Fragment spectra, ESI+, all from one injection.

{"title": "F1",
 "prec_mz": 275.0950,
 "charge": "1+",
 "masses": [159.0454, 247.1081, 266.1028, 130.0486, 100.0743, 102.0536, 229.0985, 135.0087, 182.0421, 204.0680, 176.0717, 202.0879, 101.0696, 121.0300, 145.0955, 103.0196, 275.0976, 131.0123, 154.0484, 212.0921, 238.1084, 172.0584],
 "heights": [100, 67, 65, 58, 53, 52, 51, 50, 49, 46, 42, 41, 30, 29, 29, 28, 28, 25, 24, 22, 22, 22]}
Fragments with one fitting formula: 145.0955 C6H13N2O2+. No confident formula. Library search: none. It comes off at 13.2 min. CE 20.

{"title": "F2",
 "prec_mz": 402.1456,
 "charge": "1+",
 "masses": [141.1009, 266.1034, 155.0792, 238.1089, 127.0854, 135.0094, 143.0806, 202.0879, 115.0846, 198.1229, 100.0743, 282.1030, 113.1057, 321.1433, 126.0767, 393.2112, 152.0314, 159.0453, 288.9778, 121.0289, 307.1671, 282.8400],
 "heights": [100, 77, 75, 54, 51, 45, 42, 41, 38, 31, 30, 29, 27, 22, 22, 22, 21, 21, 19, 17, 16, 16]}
Fragments with one fitting formula: 113.1057 C6H13N2+. No confident formula. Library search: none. It comes off at 13.3 min. CE 30.

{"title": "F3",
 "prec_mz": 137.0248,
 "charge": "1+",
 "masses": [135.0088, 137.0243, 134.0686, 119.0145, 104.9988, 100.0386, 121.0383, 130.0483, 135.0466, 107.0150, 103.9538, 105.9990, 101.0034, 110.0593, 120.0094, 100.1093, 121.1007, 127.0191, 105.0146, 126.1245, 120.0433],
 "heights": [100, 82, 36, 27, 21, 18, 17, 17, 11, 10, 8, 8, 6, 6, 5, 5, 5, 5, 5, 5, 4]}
Best ion formula, uncertain: C4H9O3S+. A better scan would help confirm this. Some main peaks are unassigned, so the spectrum may be mixed. It comes off at 13.3 min. CE 8.5.

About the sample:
Sample origin: Homo sapiens
MS platform: Agilent 6550 QTOF
Method: HILIC positive mode
Clinical group: unexplained infertility
Material: follicular fluid
This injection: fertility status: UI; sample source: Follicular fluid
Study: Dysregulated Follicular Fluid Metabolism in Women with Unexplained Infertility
